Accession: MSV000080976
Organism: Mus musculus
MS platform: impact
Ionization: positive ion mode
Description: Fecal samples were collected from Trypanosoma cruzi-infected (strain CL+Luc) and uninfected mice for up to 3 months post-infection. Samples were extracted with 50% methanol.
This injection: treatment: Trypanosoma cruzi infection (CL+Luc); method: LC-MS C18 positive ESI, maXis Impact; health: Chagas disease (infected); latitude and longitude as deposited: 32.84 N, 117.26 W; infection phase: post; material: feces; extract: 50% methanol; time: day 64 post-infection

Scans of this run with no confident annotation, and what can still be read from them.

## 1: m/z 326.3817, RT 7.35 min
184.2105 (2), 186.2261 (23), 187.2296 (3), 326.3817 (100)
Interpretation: The ion is C22H48N+. This scan alone may not settle the call.

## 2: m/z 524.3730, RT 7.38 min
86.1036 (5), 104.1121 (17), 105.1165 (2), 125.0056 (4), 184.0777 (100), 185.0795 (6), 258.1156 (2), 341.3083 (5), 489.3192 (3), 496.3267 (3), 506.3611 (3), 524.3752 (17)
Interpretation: The ion is C26H55NO7P+. Class: Glycerophospholipids. This scan alone may not settle the call. (p = 0.98).
Peak assignments: 184.0777 C12H10NO+ | 341.3083 C21H41O3+ (loss of C5H14NO4P) | 524.3752 precursor

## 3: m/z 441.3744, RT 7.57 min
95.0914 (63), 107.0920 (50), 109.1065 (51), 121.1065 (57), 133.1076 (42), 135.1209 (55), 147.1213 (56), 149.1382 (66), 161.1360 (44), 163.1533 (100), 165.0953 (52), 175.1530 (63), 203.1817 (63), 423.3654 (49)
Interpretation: The ion is C30H49O2+. Some main peaks are unassigned, so the spectrum may be mixed.

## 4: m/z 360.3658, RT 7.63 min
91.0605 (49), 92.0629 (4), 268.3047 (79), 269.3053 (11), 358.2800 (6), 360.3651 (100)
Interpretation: Ion formula probably C25H46N+. This scan alone may not settle the call. Some main peaks are unassigned, so the spectrum may be mixed.

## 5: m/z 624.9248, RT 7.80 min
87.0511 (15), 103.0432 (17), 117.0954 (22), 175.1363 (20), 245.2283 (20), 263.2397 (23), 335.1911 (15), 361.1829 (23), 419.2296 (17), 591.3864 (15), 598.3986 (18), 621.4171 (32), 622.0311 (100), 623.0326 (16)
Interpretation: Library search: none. Formula: undetermined.

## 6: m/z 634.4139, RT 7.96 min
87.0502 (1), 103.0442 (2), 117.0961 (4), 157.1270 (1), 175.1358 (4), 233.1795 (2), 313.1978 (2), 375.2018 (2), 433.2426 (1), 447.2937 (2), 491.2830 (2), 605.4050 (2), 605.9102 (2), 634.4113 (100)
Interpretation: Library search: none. Formula: undetermined.

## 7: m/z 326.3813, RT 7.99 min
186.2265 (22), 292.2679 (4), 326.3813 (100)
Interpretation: Ion formula probably C22H48N+. This scan alone may not settle the call.

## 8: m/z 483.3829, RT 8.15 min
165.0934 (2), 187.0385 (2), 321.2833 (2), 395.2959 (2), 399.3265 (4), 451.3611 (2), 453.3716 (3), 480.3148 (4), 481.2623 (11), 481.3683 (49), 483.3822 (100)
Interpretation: Ion formula probably C30H52NaO3+. This scan alone may not settle the call.

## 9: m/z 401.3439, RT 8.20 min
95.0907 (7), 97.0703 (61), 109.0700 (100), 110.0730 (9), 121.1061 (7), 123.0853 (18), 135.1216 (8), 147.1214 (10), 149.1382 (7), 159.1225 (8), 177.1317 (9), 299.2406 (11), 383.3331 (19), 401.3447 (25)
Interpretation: Likely formula C27H44O2 ([M+H]+, ion C27H45O2+). Some main peaks are unassigned, so the spectrum may be mixed.

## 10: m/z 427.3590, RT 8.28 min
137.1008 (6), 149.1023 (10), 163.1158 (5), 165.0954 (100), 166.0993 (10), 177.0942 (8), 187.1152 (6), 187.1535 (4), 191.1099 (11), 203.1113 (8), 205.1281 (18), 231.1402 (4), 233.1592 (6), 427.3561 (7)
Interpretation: The ion is C29H47O2+. This scan alone may not settle the call. Some main peaks are unassigned, so the spectrum may be mixed.

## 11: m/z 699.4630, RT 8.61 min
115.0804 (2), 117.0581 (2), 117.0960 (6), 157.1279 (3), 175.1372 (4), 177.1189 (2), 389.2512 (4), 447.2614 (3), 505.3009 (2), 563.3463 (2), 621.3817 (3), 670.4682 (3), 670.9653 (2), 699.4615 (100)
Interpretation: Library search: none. Formula: undetermined.

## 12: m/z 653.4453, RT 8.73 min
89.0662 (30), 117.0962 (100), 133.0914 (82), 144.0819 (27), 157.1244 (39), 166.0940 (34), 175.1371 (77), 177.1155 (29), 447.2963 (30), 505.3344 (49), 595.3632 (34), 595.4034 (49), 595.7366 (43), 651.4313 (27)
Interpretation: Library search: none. Formula: undetermined. By mass alone: 157.1244 C9H17O2+, 144.0819 C10H10N+.

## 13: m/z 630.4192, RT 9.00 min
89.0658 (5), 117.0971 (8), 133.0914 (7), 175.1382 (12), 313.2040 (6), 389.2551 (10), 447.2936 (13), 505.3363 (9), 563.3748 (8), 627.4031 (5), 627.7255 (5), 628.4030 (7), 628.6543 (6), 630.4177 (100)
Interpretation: Reads as siloxane background ion. This scan alone may not settle the call. (p = 0.93)

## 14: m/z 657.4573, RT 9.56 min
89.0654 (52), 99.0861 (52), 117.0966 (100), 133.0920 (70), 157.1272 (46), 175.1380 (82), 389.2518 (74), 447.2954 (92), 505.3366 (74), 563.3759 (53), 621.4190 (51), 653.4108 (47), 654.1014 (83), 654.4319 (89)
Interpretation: Ion formula probably C34H66NaO10+. This spectrum alone may not be enough to confirm it. Some main peaks are unassigned, so the spectrum may be mixed.

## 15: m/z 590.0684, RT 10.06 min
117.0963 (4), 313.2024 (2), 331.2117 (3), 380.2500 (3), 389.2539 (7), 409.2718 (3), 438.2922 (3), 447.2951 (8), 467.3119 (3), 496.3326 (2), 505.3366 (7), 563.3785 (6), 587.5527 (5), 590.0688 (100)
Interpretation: Reads as inorganic or metal-containing ion. This scan alone may not settle the call. (p = 0.78)

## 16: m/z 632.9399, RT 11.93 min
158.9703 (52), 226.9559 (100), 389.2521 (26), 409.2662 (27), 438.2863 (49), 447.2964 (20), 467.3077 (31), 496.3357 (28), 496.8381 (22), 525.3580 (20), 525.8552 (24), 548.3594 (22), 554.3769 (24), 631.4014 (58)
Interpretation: Reads as inorganic or metal-containing ion. This scan alone may not settle the call. (p = 0.70)

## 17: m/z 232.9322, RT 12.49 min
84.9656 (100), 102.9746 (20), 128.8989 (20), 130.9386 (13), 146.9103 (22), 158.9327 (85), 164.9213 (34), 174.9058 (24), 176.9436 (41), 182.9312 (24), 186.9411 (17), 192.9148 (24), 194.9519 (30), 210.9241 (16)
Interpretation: Reads as inorganic or metal-containing ion. (p = 0.80)
